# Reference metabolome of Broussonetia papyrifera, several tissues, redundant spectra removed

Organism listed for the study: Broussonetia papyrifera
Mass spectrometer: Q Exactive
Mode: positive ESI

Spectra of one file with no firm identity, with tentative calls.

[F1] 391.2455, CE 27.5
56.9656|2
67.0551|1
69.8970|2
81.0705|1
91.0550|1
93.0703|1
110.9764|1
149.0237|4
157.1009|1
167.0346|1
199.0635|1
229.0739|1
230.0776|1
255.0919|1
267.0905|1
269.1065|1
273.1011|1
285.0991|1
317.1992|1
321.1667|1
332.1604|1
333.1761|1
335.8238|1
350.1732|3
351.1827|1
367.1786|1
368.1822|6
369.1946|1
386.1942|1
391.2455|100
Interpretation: Fragments with one fitting formula: 93.0703 C7H9+, 91.0550 C7H7+, 81.0705 C6H9+.

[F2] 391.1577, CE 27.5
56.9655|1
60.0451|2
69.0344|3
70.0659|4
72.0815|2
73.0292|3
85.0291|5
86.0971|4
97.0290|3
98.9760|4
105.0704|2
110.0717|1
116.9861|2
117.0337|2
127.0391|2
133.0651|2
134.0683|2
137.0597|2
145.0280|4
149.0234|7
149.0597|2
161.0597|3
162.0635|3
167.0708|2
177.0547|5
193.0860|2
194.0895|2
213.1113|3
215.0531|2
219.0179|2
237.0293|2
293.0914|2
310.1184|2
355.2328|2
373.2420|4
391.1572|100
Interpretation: Fragments with one fitting formula: 167.0708 C9H11O3+, 149.0234 C8H5O3+, 127.0391 C6H7O3+, 105.0704 C8H9+, 97.0290 C5H5O2+, 86.0971 C5H12N+, 85.0291 C4H5O2+, 72.0815 C4H10N+.

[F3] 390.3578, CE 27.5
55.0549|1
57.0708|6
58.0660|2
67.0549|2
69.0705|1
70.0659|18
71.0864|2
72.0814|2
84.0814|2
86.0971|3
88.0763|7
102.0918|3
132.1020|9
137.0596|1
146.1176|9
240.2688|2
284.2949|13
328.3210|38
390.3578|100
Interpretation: Peaks explained: 328.3210 C20H42NO2+, 70.0659 C4H8N+. [M+H]+ of C22H47NO4; probably CCCCCCCCCCCCCCN(CCOCCO)CCOCCO or a near isomer. Class: Organonitrogen compounds.
Possible structures for C22H47NO4 [M+H]+ (probability): CCCCCCCCCCCCCCN(CCOCCO)CCOCCO 0.74; something else 0.26

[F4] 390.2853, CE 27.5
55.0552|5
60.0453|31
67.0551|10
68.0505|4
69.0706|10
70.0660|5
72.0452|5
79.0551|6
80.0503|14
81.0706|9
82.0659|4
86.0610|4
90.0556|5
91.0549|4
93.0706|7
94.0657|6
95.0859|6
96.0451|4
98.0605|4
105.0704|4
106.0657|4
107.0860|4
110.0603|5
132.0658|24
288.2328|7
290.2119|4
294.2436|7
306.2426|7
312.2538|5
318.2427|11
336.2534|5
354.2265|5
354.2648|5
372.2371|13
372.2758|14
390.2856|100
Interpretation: Precursor loses H2O to 372.2758, 2 H2O to 354.2648. Ion formula probably C20H40NO6+.
Possible structures (probability): sphingofungin B, CCCCCCC(O)CCCCCCC=CC(O)C(O)C(O)C(N)C(=O)O as [M+H]+ 0.14; 13,14-Dihydro-19R-hydroxy-PGE1, CC(O)CCCC(O)CCC1C(O)CC(=O)C1CCCCCCC(=O)O as [M+NH4]+ 0.13; something else 0.73

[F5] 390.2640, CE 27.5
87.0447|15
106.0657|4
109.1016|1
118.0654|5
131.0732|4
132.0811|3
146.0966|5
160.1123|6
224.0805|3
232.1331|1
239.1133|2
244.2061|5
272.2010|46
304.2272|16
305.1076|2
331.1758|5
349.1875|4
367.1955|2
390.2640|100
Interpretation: Precursor loses C6H10O4 to 244.2061. Ranked ion formulas (unconfirmed): C23H36NO4+ 0.90. Assuming C23H36NO4+: assigned ions: 304.2272 C19H30NO2+, 272.2010 C18H26NO+, 244.2061 C17H26N+, 160.1123 C11H14N+, 118.0654 C8H8N+, 87.0447 C4H7O2+.

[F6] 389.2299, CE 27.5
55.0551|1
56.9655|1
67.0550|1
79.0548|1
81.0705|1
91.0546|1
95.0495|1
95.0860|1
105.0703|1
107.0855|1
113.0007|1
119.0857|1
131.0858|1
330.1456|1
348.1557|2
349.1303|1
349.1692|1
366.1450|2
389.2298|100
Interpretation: Ion formula probably C21H34NaO5+. The call may need more than this one scan.

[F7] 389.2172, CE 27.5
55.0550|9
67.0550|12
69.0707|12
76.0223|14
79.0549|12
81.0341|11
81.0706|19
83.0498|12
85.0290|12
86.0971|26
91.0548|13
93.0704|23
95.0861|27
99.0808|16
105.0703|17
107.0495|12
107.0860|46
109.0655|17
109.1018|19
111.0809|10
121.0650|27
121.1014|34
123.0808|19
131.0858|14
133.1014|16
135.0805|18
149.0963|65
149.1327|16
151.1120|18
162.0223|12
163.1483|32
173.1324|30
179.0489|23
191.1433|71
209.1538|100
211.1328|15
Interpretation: Precursor loses C6H12O6 to 209.1538. Fragments with one fitting formula: 163.1483 C12H19+, 149.0963 C10H13O+, 121.1014 C9H13+, 121.0650 C8H9O+, 107.0860 C8H11+, 95.0861 C7H11+, 93.0704 C7H9+, 86.0971 C5H12N+.

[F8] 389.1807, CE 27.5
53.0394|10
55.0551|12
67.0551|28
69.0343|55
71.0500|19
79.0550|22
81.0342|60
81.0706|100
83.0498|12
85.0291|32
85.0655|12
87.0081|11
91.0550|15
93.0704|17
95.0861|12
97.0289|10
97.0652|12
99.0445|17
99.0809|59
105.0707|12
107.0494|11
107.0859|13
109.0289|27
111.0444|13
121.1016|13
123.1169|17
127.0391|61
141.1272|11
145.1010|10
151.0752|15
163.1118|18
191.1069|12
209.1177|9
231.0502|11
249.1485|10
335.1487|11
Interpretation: Main product ions: 127.0391 C6H7O3+, 81.0706 C6H9+. Ion C18H29O9+, likely [M+H]+ of C18H28O9; structure open.

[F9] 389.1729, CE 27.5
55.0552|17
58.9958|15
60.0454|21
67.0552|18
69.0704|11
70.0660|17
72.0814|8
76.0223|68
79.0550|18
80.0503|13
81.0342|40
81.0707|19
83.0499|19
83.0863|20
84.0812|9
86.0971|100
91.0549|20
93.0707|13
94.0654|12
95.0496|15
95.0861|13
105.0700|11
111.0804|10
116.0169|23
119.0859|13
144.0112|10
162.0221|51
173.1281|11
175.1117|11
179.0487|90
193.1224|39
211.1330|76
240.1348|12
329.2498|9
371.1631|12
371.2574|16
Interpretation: Precursor loses H2O to 371.1631. Fragments with one fitting formula: 95.0496 C6H7O+, 93.0707 C7H9+, 91.0549 C7H7+, 86.0971 C5H12N+, 83.0863 C6H11+, 83.0499 C5H7O+, 81.0342 C5H5O+, 79.0550 C6H7+. Ranked ion formulas (unconfirmed): C17H29N2O6S+ 0.15.

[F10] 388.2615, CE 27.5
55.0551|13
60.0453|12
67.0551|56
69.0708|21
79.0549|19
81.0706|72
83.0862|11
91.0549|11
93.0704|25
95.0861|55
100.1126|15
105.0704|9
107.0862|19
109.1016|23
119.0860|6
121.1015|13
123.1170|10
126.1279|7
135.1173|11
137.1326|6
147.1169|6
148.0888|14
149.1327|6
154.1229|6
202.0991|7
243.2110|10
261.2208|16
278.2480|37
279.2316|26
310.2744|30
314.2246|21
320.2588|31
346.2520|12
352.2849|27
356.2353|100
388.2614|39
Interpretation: Precursor loses CH4O to 356.2353, HCl to 352.2849, C2H2O to 346.2520. Fragments with one fitting formula: 121.1015 C9H13+, 109.1016 C8H13+, 107.0862 C8H11+, 100.1126 C6H14N+, 95.0861 C7H11+, 93.0704 C7H9+, 81.0706 C6H9+, 79.0549 C6H7+.

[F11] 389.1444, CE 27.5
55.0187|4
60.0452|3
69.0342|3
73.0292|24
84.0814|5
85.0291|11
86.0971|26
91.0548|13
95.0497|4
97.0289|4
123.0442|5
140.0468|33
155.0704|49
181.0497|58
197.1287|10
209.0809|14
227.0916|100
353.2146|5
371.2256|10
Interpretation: Precursor loses C6H10O5 to 227.0916, C6H12O6 to 209.0809. Fragments with one fitting formula: 155.0704 C8H11O3+, 91.0548 C7H7+, 86.0971 C5H12N+, 85.0291 C4H5O2+.

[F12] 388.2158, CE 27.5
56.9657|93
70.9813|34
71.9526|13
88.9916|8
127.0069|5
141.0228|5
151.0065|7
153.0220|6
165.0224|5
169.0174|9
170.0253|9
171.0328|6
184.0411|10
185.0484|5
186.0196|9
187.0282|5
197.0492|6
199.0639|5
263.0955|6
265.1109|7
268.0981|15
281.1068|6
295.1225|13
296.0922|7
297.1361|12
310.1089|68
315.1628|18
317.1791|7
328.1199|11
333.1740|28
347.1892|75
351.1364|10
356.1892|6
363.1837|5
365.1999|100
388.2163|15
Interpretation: Reads as calcium adduct ion (CaC18H37N2O2Cl+).

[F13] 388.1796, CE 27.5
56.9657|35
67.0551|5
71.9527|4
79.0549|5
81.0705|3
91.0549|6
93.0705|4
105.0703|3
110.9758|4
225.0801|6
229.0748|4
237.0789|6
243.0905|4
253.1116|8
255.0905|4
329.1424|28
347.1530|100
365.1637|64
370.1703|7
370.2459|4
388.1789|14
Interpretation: Reads as calcium adduct ion (CaC17H33N2O3Cl+).

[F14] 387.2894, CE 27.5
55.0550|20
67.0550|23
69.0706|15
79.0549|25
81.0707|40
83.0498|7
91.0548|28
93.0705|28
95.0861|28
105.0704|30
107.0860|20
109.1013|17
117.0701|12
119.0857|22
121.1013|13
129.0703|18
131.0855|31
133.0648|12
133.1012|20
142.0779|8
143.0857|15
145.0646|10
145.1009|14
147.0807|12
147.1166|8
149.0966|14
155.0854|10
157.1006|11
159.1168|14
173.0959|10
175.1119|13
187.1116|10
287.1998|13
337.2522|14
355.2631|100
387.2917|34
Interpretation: Precursor loses CH4O to 355.2631. The ion is C25H39O3+.

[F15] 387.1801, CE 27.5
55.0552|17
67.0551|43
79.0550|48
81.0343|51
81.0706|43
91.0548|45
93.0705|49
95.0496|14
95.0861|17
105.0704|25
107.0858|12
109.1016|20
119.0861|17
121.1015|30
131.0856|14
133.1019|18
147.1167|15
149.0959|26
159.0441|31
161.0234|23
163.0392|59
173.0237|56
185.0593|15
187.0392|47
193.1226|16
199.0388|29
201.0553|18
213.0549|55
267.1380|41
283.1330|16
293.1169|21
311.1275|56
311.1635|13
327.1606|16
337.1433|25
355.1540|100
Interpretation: Precursor loses CH4O to 355.1540, C2H4O2 to 327.1606. Peaks explained: 355.1540 C21H23O5+, 213.0549 C13H9O3+, 163.0392 C9H7O3+, 81.0343 C5H5O+. Ion formula probably C22H27O6+.

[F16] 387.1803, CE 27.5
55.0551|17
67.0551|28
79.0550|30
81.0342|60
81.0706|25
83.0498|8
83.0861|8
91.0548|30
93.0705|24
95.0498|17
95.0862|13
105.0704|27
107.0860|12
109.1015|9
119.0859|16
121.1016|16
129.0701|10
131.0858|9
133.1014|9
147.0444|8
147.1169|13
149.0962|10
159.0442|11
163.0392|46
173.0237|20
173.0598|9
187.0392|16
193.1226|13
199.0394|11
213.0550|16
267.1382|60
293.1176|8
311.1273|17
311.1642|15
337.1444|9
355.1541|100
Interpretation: Precursor loses CH4O to 355.1541. Fragments: 355.1541 C21H23O5+, 81.0342 C5H5O+. Ion formula probably C22H27O6+.
